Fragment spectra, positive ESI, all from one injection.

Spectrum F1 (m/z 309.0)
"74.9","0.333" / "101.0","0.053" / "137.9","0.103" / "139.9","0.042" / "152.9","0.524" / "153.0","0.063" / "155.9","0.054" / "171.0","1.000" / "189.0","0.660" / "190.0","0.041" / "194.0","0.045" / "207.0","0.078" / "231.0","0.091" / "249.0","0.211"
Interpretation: Likely inorganic or metal-containing ion. (p = 0.80). Retention 207 s.

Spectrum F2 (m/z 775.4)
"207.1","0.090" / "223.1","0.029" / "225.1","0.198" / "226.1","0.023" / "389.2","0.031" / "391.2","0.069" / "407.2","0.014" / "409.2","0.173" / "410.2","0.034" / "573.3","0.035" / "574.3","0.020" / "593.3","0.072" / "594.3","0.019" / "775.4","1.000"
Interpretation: Best ion formula, uncertain: C40H64NaO13+. (p = 0.83). Retention 251 s.
Chance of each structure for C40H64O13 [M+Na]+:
  0.09 CC1CC2CCC(O2)C(C)C(=O)OC(C)CC2CCC(O2)C(CO)C(=O)OC(C)CC2CCC(O2)C(C)C(=O)OC(C)CC2CCC(O2)C(C)C(=O)O1 (in silico)
  0.06 CC1CC2CCC(O2)C(C)C(=O)OC(C)CC2CC(O)C(O2)C(C)C(=O)OC(C)CC2CCC(O2)C(C)C(=O)OC(C)CC2CCC(O2)C(C)C(=O)O1 (in silico)
  0.03 CC1CC2CCC(O2)C(C)C(=O)OC(C)C(O)C2CCC(O2)C(C)C(=O)OC(C)CC2CCC(O2)C(C)C(=O)OC(C)CC2CCC(O2)C(C)C(=O)O1 (in silico)
  0.82 not listed

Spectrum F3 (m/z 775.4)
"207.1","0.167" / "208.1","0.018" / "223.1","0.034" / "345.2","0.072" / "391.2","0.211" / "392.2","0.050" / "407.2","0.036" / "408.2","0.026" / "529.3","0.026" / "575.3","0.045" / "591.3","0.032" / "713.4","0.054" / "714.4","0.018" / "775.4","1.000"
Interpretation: Likely formula C40H64O13 ([M+Na]+, ion C40H64NaO13+). A better scan would help confirm this. (p = 0.80). Retention 277 s.

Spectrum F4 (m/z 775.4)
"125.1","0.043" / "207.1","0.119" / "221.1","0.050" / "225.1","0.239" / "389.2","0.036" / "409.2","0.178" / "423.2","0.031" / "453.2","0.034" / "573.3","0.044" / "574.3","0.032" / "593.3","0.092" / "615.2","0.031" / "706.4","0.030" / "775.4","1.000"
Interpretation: Likely formula C40H64O13 ([M+Na]+, ion C40H64NaO13+). A better scan would help confirm this. (p = 0.88). Retention 254 s.

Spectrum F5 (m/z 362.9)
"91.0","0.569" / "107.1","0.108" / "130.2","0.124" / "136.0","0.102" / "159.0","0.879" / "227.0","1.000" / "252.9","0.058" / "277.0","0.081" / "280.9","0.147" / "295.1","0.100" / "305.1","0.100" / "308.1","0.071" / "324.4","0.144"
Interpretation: Likely inorganic or metal-containing ion. (p = 0.80). Retention 420 s.

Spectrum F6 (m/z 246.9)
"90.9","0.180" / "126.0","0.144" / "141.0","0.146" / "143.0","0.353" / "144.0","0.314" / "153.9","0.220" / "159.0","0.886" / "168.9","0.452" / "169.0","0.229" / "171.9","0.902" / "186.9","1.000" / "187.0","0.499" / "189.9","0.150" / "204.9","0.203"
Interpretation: Likely inorganic or metal-containing ion. A better scan would help confirm this. (p = 0.69). Retention 210 s.

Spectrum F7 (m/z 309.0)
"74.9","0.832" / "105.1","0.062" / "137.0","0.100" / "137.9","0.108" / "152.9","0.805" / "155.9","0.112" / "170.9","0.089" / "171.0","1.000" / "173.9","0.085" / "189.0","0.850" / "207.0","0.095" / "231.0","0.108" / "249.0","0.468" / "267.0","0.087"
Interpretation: Likely inorganic or metal-containing ion. (p = 0.80). Retention 205 s.

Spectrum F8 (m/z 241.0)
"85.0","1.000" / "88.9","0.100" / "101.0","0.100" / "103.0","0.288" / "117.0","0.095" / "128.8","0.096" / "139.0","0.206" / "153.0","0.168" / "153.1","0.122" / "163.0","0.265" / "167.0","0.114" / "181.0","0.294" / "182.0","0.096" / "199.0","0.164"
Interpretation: Likely inorganic or metal-containing ion. A better scan would help confirm this. (p = 0.72). Retention 206 s.

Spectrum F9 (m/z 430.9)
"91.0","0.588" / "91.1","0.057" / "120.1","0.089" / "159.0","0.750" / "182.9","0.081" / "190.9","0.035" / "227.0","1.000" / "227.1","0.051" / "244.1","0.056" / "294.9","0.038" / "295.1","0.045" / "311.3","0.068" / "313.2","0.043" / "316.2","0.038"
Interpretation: Likely inorganic or metal-containing ion. (p = 0.80). Retention 439 s.

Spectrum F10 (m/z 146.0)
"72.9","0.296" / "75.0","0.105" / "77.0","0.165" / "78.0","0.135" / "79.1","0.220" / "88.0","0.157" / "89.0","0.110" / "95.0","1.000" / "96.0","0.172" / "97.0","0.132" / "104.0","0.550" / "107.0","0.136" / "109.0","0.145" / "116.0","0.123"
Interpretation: Likely inorganic or metal-containing ion. A better scan would help confirm this. (p = 0.70). Retention 234 s.

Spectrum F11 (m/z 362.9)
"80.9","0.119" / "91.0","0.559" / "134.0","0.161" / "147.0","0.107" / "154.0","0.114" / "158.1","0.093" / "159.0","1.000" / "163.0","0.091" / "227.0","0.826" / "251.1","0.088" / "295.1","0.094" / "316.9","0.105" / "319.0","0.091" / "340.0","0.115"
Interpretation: Likely inorganic or metal-containing ion. (p = 0.80). Retention 419 s.

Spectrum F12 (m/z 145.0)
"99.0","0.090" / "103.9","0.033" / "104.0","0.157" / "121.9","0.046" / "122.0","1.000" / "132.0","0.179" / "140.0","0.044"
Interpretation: Best ion formula, uncertain: C5H2N2NaS+. A better scan would help confirm this. Retention 443 s.

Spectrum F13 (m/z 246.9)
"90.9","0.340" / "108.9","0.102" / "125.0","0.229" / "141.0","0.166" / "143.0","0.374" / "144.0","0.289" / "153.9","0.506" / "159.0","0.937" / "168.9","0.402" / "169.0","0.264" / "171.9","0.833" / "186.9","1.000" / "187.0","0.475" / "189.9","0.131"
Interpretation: Likely inorganic or metal-containing ion. A better scan would help confirm this. (p = 0.60). Retention 180 s.

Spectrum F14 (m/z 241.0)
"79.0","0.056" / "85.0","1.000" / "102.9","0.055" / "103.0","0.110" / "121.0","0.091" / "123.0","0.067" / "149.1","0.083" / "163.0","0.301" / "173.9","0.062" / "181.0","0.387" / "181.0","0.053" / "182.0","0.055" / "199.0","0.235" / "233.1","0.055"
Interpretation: Likely inorganic or metal-containing ion. (p = 0.80). Retention 207 s.

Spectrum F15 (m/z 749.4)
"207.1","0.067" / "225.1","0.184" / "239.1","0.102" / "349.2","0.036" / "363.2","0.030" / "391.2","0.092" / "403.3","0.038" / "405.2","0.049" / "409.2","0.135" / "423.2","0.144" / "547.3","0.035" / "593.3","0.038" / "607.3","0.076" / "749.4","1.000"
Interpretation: Likely formula C39H66O12 ([M+Na]+, ion C39H66NaO12+). (p = 0.88). Retention 272 s.

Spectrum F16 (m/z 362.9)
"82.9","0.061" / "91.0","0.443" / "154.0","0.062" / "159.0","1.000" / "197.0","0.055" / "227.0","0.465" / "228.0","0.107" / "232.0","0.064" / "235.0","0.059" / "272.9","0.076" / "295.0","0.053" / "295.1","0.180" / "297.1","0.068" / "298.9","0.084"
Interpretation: Likely inorganic or metal-containing ion. (p = 0.80). Retention 434 s.

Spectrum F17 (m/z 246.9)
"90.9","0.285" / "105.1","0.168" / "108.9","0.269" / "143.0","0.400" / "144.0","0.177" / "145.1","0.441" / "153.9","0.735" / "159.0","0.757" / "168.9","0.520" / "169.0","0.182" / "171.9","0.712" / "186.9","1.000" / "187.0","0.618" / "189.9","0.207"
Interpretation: Likely inorganic or metal-containing ion. A better scan would help confirm this. (p = 0.68). Retention 220 s.

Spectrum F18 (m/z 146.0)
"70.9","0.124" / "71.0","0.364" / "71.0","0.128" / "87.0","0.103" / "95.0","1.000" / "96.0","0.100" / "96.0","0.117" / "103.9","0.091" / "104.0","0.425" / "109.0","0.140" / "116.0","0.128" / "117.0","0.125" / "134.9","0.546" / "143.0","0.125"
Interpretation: Likely inorganic or metal-containing ion. A better scan would help confirm this. (p = 0.69). Retention 185 s.

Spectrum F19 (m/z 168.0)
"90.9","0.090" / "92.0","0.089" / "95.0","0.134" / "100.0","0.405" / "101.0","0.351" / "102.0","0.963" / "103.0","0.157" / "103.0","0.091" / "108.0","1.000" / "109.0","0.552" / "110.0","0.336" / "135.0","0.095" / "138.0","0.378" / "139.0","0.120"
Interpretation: Likely calcium adduct ion: CaC5H8N2O2+. (p = 0.63). Retention 223 s.

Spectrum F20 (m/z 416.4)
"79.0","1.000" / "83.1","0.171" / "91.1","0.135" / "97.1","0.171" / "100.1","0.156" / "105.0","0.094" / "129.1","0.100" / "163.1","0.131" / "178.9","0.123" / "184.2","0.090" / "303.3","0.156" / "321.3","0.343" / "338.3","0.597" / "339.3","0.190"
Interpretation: Best ion formula, uncertain: C27H46NO2+. A better scan would help confirm this. Retention 320 s.

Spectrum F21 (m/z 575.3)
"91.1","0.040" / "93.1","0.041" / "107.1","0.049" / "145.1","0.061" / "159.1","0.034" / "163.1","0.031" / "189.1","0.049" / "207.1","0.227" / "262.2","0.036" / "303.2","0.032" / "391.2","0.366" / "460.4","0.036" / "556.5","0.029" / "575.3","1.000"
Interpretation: Likely CC1CC2CCC(O2)C(C)C(=O)OC(C)CC2CCC(O2)C(C)C(=O)OC(C)CC2CCC(O2)C(C)C(=O)O1 (C30H48O9, [M+Na]+). (p = 0.71). Retention 265 s.
Chance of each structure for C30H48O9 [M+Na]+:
  0.71 CC1CC2CCC(O2)C(C)C(=O)OC(C)CC2CCC(O2)C(C)C(=O)OC(C)CC2CCC(O2)C(C)C(=O)O1
  0.29 not listed

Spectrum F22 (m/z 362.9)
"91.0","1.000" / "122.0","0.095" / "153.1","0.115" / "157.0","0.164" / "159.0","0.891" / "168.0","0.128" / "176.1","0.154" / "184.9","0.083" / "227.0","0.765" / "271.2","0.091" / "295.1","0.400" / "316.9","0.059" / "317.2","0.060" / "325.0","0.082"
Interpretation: Likely inorganic or metal-containing ion. (p = 0.80). Retention 434 s.

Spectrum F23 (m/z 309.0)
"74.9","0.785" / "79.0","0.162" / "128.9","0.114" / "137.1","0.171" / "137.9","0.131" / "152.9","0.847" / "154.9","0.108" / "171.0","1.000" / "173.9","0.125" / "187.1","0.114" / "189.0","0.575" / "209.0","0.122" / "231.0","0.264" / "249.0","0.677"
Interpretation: Likely inorganic or metal-containing ion. (p = 0.80). Retention 221 s.

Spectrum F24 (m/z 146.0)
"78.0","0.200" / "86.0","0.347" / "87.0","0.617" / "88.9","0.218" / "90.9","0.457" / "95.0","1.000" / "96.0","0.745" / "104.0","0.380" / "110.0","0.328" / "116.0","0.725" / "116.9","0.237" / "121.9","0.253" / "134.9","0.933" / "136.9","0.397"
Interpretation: Likely inorganic or metal-containing ion. A better scan would help confirm this. (p = 0.70). Retention 184 s.

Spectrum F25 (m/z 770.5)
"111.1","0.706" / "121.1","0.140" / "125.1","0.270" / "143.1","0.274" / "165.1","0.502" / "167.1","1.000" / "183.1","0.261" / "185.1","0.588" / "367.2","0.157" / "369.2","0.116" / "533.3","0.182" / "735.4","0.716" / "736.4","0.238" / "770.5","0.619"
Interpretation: Likely formula C40H64O13 ([M+NH4]+, ion C40H68NO13+). (p = 0.90). Retention 270 s.

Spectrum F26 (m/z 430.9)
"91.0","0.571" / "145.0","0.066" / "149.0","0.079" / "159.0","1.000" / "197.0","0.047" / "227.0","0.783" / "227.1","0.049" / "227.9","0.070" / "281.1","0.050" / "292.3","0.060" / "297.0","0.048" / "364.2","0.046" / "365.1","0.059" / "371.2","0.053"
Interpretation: Likely inorganic or metal-containing ion. (p = 0.80). Retention 424 s.

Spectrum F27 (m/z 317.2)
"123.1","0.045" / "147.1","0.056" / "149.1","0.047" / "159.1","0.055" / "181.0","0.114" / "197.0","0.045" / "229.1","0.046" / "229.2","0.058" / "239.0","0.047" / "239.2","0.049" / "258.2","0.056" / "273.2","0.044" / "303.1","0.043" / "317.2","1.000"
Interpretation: Best ion formula, uncertain: C20H29O3+. A better scan would help confirm this. Retention 241 s.

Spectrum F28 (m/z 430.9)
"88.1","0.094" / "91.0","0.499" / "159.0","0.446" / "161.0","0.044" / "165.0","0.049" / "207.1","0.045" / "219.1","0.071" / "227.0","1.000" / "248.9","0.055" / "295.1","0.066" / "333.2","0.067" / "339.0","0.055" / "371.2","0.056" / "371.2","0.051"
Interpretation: Likely inorganic or metal-containing ion. (p = 0.80). Retention 422 s.

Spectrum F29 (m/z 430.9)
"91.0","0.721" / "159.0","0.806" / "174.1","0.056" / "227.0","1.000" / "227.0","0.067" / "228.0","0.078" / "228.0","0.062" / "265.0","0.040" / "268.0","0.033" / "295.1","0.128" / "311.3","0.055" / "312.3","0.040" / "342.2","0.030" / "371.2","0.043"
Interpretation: Likely inorganic or metal-containing ion. (p = 0.80). Retention 437 s.

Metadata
Instrument: Maxis II HD Bruker q-TOF
Sample: run type: standard
Dataset: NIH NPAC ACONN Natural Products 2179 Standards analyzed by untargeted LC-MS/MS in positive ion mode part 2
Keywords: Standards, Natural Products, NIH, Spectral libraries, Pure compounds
